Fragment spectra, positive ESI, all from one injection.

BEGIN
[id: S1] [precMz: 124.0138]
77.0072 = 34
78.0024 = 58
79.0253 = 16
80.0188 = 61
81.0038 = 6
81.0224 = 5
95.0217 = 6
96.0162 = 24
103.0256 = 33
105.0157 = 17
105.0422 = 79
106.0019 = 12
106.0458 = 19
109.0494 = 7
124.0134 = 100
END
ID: Neutral losses: H2O to 106.0019. Observed at 405 s.

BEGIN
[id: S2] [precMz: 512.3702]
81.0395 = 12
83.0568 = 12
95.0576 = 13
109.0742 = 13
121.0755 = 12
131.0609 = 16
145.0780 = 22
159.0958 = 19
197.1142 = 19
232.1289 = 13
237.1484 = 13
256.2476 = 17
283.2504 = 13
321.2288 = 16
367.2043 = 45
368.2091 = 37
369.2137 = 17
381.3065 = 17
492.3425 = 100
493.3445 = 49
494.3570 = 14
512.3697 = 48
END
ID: Neutral losses: H2O to 494.3570. By mass alone: 121.0755 C7H9N2+. Observed at 395 s.

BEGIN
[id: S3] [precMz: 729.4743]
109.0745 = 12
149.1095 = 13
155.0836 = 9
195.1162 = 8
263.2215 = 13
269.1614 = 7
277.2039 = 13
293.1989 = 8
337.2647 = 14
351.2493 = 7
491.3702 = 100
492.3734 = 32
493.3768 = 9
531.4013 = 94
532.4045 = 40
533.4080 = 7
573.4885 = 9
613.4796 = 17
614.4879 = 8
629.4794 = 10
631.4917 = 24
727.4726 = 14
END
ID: No annotation. Observed at 397 s.

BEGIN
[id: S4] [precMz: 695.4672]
109.0738 = 3
147.0938 = 4
149.1099 = 3
154.9876 = 4
161.1098 = 5
243.1936 = 4
261.2058 = 8 "C14H29O4+"
263.2230 = 6 "C14H31O4+"
317.2343 = 4
321.2319 = 7
337.2630 = 10
523.4487 = 10
524.4548 = 5
541.4578 = 11
597.4871 = 100 "C39H65O4+"
598.4910 = 54
599.5018 = 20 "C39H67O4+"
600.5035 = 6
677.4572 = 4
692.5328 = 5
693.5315 = 4
695.4687 = 20 "precursor"
END
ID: Ion formula probably C39H68O8P+. Observed at 419 s.

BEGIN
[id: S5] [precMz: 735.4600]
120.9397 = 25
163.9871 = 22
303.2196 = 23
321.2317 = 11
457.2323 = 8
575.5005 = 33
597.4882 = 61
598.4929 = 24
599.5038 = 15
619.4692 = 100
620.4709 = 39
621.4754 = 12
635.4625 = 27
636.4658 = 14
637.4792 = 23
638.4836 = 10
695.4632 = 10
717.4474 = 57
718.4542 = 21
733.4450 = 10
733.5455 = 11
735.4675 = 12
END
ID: Neutral losses: H2O to 717.4474, H3PO4 to 637.4792. Observed at 425 s.

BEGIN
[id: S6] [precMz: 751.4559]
120.9387 = 5
319.2149 = 8
321.2316 = 4
337.2628 = 4
439.2168 = 5
513.3508 = 4
573.4836 = 10 "C35H66NaO4+"
574.4888 = 4
613.4873 = 5
617.4554 = 5 "C34H66O7P+"
635.4631 = 16
636.4684 = 6
651.4578 = 5
653.4761 = 100 "C39H66NaO6+"
654.4785 = 45
655.4926 = 44 "C39H68NaO6+"
656.4984 = 16
733.4459 = 6
748.5398 = 4
749.4834 = 6
749.5391 = 10
751.4549 = 38 "precursor"
END
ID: Ion formula probably C39H69NaO10P+. Another ion of the same compound would help confirm this. Observed at 397 s.

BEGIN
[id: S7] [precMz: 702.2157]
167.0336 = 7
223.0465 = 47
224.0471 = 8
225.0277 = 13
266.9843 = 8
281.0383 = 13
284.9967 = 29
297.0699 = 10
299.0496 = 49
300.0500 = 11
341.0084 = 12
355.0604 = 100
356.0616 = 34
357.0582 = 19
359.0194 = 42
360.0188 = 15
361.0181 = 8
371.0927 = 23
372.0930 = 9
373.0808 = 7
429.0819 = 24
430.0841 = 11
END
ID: Formula candidates: C32H36N3O15+ 0.10. Observed at 417 s.

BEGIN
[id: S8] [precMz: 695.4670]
105.0408 = 5
109.0740 = 5
121.0744 = 5
161.1103 = 5
245.2095 = 5
261.2073 = 8 "C14H29O4+"
263.2219 = 6 "C14H31O4+"
317.2361 = 5
321.2313 = 7
337.2648 = 12
523.4417 = 11
541.4603 = 12 "C36H61O3+"
542.4599 = 5
575.5005 = 6 "C37H67O4+"
597.4867 = 100 "C39H65O4+"
598.4913 = 47
599.4990 = 30
600.5067 = 6
692.5296 = 8
693.4817 = 6
693.5310 = 9
695.4685 = 22 "precursor"
END
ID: Ion formula probably C39H68O8P+. Observed at 425 s.

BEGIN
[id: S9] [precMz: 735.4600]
120.9399 = 18
135.0929 = 4
163.9865 = 7
263.2227 = 5 "C14H31O4+"
303.2209 = 15
317.2349 = 5
337.2646 = 4
359.2490 = 6
575.5018 = 10
597.4875 = 43 "C37H66NaO4+"
598.4908 = 19
599.4972 = 7
619.4706 = 100
620.4724 = 47
621.4764 = 8
637.4790 = 20 "C39H66NaO5+"
638.4834 = 8
639.4943 = 8 "C39H68NaO5+"
695.4617 = 5
717.4496 = 57 "C39H67NaO8P+"
718.4525 = 21
719.4552 = 6
END
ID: Ion formula probably C39H69NaO9P+. This scan alone may not settle the call. Observed at 421 s.

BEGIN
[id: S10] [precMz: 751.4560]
319.2147 = 7
321.2309 = 13
513.3541 = 6
573.4866 = 7
595.4650 = 4
613.4752 = 4
617.4522 = 6
635.4664 = 17
636.4684 = 10
651.4598 = 15
652.4617 = 7
653.4754 = 100 "C39H66NaO6+"
654.4807 = 44
655.4923 = 34 "C39H68NaO6+"
656.4957 = 10
693.4442 = 4 "C37H67NaO8P+"
733.4425 = 5 "C39H67NaO9P+"
736.4886 = 5
748.5276 = 8
749.4390 = 9
749.5324 = 11
751.4554 = 42 "precursor"
END
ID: Ion formula probably C39H69NaO10P+. Another ion of the same compound would help confirm this. Observed at 399 s.

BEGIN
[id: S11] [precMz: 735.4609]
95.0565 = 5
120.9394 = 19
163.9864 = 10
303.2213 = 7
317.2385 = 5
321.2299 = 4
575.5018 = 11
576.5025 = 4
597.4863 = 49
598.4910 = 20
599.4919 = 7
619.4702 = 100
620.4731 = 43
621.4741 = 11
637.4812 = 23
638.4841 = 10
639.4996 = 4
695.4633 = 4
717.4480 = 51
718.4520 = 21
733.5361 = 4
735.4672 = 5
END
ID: Ion formula probably C39H69NaO9P+. This scan alone may not settle the call. Observed at 420 s.

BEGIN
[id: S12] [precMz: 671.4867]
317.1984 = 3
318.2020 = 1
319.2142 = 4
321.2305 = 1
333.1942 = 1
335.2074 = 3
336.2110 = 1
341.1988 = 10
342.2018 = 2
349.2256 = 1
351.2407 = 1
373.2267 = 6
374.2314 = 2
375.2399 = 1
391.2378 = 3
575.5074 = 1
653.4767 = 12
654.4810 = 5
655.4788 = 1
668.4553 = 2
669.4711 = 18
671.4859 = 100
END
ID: Neutral losses: H2O to 653.4767. Observed at 398 s.

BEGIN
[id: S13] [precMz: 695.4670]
95.0563 = 5
109.0736 = 5
119.0601 = 4
121.0747 = 5
123.0907 = 4
133.0771 = 4
154.9880 = 5
243.1946 = 5 "C14H27O3+"
261.2075 = 7 "C14H29O4+"
263.2198 = 5
337.2636 = 9
363.2055 = 5
523.4486 = 9
524.4500 = 5
541.4601 = 13 "C36H61O3+"
542.4623 = 6
597.4864 = 100 "C39H65O4+"
598.4907 = 43
599.4963 = 20
600.5040 = 5
692.5261 = 5
695.4681 = 21 "precursor"
END
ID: Ion formula probably C39H68O8P+. Observed at 423 s.

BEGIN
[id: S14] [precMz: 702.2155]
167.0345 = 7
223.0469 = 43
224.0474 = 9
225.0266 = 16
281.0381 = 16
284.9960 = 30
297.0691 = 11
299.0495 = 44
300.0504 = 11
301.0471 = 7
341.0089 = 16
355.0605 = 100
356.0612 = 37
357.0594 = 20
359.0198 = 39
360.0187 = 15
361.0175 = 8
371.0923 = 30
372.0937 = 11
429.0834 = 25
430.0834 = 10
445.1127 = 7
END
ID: Formula candidates: C32H36N3O15+ 0.10. Observed at 415 s.

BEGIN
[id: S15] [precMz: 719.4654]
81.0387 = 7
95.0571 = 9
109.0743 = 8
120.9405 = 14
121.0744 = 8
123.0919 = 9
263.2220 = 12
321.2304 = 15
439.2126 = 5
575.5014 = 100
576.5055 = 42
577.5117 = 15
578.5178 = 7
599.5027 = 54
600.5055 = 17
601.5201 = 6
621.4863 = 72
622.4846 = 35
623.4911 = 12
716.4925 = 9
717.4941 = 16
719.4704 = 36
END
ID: Composition C39H69NaO8P+; not identified further. This scan alone may not settle the call. Observed at 407 s.

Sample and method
Source: Clitocybe fragrans
Instrument: impact HD
Setting: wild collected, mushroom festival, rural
Extract: methanol
Material: mushroom fruiting body tissue
Title: Mount Pisgah Mushrooms 2019 Samples
Tags: Mushrooms, Mount Pisgah
MassIVE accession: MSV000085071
